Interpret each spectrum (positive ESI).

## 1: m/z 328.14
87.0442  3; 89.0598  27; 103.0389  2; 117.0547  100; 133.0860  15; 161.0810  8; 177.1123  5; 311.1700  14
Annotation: By mass alone: 133.0860 C6H13O3+, 117.0547 C5H9O3+, 89.0598 C4H9O2+. Possible markers: 133.0860 (polyethylene glycol unit), 89.0598 (polyethylene glycol unit). Observed at 223 s.

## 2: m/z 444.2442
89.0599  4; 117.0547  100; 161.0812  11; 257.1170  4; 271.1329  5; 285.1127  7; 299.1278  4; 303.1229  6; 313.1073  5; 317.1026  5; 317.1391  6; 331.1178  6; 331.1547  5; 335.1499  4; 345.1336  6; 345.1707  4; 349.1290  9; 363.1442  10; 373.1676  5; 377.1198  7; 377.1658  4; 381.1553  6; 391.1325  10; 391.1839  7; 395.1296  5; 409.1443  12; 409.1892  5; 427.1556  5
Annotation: By mass alone: 161.0812 C7H13O4+, 117.0547 C5H9O3+. Observed at 317 s.

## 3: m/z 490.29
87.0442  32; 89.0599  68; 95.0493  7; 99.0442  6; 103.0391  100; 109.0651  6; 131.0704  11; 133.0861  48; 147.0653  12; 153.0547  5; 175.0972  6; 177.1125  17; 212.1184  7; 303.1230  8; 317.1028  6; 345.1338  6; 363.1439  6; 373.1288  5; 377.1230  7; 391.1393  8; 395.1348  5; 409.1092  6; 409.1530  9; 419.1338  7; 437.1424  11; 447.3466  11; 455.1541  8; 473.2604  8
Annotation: By mass alone: 153.0547 C8H9O3+, 133.0861 C6H13O3+, 131.0704 C6H11O3+, 109.0651 C7H9O+, 103.0391 C4H7O3+, 99.0442 C5H7O2+, 95.0493 C6H7O+, 89.0599 C4H9O2+, 87.0442 C4H7O2+. Possible markers: 133.0861 (polyethylene glycol unit), 89.0599 (polyethylene glycol unit). Observed at 250 s.

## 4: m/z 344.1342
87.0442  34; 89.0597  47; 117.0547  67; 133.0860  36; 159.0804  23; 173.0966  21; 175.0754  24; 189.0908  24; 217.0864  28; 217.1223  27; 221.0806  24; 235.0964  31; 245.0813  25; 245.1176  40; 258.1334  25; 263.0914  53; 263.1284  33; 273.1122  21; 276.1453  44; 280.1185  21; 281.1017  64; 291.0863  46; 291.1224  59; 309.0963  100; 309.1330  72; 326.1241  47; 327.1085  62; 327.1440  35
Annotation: By mass alone: 133.0860 C6H13O3+, 117.0547 C5H9O3+, 89.0597 C4H9O2+, 87.0442 C4H7O2+. Possible markers: 133.0860 (polyethylene glycol unit), 89.0597 (polyethylene glycol unit). Observed at 206 s.

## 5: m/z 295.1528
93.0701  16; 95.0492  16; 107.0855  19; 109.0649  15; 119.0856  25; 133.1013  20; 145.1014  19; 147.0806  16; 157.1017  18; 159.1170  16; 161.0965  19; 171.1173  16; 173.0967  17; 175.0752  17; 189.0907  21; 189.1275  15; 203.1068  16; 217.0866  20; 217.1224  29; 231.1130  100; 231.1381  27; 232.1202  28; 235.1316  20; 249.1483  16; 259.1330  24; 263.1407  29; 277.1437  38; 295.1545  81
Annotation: By mass alone: 171.1173 C13H15+, 159.1170 C12H15+, 157.1017 C12H13+, 145.1014 C11H13+, 133.1013 C10H13+, 119.0856 C9H11+, 109.0649 C7H9O+, 107.0855 C8H11+, 95.0492 C6H7O+, 93.0701 C7H9+. Observed at 354 s.

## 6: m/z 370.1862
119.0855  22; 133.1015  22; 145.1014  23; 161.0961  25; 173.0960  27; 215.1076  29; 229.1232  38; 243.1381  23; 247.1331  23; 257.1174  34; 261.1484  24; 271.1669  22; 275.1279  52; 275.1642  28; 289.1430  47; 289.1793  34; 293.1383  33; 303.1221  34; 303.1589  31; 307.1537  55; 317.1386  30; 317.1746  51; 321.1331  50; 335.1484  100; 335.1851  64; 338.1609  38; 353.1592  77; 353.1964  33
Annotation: By mass alone: 145.1014 C11H13+, 133.1015 C10H13+, 119.0855 C9H11+. Observed at 408 s.

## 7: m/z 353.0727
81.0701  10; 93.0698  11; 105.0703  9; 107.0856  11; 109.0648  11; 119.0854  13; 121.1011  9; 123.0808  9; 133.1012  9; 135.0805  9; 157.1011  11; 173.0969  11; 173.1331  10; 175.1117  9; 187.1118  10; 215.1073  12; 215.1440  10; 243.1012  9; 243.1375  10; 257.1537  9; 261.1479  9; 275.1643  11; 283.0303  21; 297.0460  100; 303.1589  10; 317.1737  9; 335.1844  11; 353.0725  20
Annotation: By mass alone: 135.0805 C9H11O+, 133.1012 C10H13+, 123.0808 C8H11O+, 121.1011 C9H13+, 119.0854 C9H11+, 109.0648 C7H9O+, 107.0856 C8H11+, 105.0703 C8H9+, 93.0698 C7H9+, 81.0701 C6H9+. Observed at 492 s.

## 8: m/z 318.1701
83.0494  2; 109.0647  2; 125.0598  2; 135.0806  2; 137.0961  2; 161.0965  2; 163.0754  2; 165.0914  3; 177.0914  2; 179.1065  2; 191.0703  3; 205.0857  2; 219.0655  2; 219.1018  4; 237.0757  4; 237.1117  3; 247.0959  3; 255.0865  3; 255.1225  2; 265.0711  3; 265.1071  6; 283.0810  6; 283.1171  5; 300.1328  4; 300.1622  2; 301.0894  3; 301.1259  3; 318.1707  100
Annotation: By mass alone: 137.0961 C9H13O+, 135.0806 C9H11O+, 125.0598 C7H9O2+, 109.0647 C7H9O+, 83.0494 C5H7O+. Observed at 188 s.

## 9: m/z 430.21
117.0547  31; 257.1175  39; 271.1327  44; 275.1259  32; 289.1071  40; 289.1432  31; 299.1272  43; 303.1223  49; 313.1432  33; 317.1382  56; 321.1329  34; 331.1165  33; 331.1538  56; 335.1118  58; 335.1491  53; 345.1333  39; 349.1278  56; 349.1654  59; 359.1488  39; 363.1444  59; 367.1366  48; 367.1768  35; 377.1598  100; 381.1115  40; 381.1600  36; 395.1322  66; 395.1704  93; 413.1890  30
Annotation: By mass alone: 117.0547 C5H9O3+. Observed at 326 s.

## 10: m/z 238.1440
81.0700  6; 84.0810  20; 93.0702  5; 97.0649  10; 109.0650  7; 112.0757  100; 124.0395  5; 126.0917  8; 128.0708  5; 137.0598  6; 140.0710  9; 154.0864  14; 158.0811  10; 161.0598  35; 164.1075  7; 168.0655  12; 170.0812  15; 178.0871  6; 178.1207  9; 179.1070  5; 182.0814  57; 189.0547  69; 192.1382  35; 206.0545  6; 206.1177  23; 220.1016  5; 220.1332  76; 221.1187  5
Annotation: By mass alone: 170.0812 C8H12NO3+, 164.1075 C10H14NO+, 154.0864 C8H12NO2+, 140.0710 C7H10NO2+, 126.0917 C7H12NO+, 112.0757 C6H10NO+, 109.0650 C7H9O+, 97.0649 C6H9O+, 93.0702 C7H9+, 84.0810 C5H10N+, 81.0700 C6H9+. Possible markers: 84.0810 (lysine or pipecolate immonium). Observed at 404 s.

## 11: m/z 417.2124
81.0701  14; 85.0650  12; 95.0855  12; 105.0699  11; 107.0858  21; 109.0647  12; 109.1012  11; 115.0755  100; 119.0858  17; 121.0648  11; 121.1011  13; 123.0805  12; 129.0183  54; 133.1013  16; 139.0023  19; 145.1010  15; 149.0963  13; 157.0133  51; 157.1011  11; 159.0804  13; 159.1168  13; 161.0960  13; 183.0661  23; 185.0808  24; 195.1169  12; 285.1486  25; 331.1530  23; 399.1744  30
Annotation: By mass alone: 159.1168 C12H15+, 157.1011 C12H13+, 157.0133 C6H5O5+, 149.0963 C10H13O+, 145.1010 C11H13+, 133.1013 C10H13+, 123.0805 C8H11O+, 121.1011 C9H13+, 121.0648 C8H9O+, 119.0858 C9H11+, 115.0755 C6H11O2+, 109.1012 C8H13+, 109.0647 C7H9O+, 107.0858 C8H11+, 105.0699 C8H9+, 95.0855 C7H11+, 85.0650 C5H9O+, 81.0701 C6H9+. Observed at 480 s.

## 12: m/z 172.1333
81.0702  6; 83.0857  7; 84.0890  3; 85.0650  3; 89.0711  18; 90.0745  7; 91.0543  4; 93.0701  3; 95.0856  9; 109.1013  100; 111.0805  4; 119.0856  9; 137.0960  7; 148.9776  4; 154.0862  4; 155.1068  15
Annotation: By mass alone: 155.1068 C9H15O2+, 109.1013 C8H13+, 95.0856 C7H11+, 83.0857 C6H11+, 81.0702 C6H9+. Observed at 349 s.

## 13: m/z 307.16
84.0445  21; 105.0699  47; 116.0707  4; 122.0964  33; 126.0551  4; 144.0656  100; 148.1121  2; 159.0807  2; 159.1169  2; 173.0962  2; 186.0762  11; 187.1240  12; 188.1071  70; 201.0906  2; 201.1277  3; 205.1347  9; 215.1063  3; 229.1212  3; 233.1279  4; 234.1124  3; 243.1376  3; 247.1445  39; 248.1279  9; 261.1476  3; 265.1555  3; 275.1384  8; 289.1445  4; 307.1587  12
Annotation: By mass alone: 144.0656 C6H10NO3+, 122.0964 C8H12N+, 105.0699 C8H9+, 84.0445 C4H6NO+. Possible markers: 84.0445 (glutamate or glutamine fragment). Observed at 333 s.

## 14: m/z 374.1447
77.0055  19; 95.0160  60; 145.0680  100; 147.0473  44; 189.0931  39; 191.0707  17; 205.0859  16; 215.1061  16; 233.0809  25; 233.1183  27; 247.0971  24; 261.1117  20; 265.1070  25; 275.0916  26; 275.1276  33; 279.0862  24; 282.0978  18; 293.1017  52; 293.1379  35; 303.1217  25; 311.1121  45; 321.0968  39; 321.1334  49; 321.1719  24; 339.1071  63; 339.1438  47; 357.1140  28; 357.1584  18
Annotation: Unknown. Observed at 235 s.

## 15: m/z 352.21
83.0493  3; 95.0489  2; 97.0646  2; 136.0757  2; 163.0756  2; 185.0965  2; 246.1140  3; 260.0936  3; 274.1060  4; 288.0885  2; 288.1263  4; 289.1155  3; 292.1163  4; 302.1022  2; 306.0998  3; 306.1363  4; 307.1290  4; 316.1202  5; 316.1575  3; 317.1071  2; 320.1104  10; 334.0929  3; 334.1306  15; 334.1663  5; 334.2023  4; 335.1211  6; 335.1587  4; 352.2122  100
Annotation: By mass alone: 136.0757 C8H10NO+, 97.0646 C6H9O+, 83.0493 C5H7O+. Observed at 192 s.

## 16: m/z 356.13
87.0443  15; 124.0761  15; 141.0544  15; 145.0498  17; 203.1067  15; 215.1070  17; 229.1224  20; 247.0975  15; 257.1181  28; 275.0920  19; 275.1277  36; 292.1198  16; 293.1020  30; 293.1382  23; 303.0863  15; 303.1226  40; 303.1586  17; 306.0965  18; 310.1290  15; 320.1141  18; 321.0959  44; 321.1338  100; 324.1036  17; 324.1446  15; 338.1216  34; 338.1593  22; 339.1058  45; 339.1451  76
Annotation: By mass alone: 145.0498 C6H9O4+, 124.0761 C7H10NO+, 87.0443 C4H7O2+. Observed at 236 s.

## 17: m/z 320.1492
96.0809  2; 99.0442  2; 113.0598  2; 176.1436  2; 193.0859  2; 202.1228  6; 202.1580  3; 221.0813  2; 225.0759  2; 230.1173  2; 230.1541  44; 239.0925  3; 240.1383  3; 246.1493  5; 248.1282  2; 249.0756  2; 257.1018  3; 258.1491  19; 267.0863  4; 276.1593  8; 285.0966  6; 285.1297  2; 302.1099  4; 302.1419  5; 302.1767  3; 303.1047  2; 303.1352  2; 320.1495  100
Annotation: Not annotated. Observed at 172 s.

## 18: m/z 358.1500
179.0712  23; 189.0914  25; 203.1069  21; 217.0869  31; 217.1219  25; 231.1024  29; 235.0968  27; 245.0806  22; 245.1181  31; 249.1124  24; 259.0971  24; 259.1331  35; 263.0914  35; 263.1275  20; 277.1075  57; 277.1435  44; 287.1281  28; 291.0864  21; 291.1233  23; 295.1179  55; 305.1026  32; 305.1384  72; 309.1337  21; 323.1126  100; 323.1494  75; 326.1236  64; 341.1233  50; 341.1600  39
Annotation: Unassigned. Observed at 282 s.

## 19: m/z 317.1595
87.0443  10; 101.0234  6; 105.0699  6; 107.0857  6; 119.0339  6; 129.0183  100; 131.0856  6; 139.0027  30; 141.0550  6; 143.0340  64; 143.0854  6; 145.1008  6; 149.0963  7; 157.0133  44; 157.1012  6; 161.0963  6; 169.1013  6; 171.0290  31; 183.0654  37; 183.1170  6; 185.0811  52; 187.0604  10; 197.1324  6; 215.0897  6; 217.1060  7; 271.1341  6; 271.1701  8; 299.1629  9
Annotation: By mass alone: 157.0133 C6H5O5+, 149.0963 C10H13O+, 141.0550 C7H9O3+, 107.0857 C8H11+, 105.0699 C8H9+, 101.0234 C4H5O3+, 87.0443 C4H7O2+. Observed at 413 s.

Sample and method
Source given for the study: environmental samples
Instrument: Q Exactive
Study design: Untargeted LC-MS/MS of solid-phase extracted dissolved organic matter from coral reef waters around Moorea. Samples include reef and mesocosm incubation waters with corals and algae, plus process blanks.
Preparation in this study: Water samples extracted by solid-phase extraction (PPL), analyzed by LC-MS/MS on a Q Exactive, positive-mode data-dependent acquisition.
Setting: coral reef, Moorea
Extract: solid-phase extraction (PPL)
Material: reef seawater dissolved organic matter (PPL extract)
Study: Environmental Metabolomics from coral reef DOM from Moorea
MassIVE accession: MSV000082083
